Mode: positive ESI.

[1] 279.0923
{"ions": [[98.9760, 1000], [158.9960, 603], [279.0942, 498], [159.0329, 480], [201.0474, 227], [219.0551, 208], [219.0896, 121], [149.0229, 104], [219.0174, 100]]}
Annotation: Likely metal adduct ion. It comes off at 18.2 min.

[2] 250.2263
{"ions": [[250.2287, 1000, "C15H28N3+ (precursor)"], [208.1803, 597, "C12H22N3+"], [166.1331, 542, "C9H16N3+"], [124.0857, 280, "C6H10N3+"], [108.0801, 60, "C7H10N+"], [167.1531, 46, "C10H19N2+"], [215.1246, 45], [125.1084, 42, "C7H13N2+"], [84.0827, 32], [208.1210, 31], [164.1217, 27], [166.0993, 24]]}
Annotation: Likely formula C15H27N3 ([M+H]+, ion C15H28N3+). It comes off at 18.3 min.

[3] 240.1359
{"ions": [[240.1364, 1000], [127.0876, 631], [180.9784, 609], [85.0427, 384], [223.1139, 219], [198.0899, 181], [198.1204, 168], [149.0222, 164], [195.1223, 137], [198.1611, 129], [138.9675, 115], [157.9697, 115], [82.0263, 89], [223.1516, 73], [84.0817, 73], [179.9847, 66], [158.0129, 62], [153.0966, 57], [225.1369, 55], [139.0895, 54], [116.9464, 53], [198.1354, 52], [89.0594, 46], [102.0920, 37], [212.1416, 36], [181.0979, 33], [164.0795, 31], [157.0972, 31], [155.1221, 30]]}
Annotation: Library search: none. No confident formula. Neutral losses: C3H6 to 198.0899. By mass alone: 89.0594 C4H9O2+, 84.0817 C5H10N+. It comes off at 18.2 min.

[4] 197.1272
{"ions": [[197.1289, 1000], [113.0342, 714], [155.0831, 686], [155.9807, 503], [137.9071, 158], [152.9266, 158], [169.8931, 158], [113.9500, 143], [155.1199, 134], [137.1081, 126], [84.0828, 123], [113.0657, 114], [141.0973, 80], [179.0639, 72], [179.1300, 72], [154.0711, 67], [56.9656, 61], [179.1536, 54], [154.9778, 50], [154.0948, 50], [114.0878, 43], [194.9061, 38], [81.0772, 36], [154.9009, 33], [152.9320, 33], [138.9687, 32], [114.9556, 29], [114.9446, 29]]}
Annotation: Ion formula probably C10H17N2O2+. This scan alone may not settle the call. It comes off at 18.3 min.

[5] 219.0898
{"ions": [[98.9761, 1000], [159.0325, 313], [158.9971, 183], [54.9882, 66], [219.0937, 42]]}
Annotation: Likely metal adduct ion. It comes off at 18.2 min.

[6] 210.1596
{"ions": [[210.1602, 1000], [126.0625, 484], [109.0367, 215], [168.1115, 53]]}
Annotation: Ion formula probably C11H20N3O+. This scan alone may not settle the call. It comes off at 18.3 min.

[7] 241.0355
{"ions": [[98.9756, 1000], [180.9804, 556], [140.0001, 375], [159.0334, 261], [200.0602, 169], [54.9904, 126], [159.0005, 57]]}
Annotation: Likely metal adduct ion. It comes off at 18.3 min.

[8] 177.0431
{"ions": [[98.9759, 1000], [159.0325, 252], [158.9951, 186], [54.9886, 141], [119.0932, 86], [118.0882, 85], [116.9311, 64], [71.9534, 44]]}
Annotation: Likely metal adduct ion. It comes off at 18.4 min.

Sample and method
This injection: method: reversed-phase LC-MS, positive mode, QTOF; material: lipid standards; run type: standard
Dataset: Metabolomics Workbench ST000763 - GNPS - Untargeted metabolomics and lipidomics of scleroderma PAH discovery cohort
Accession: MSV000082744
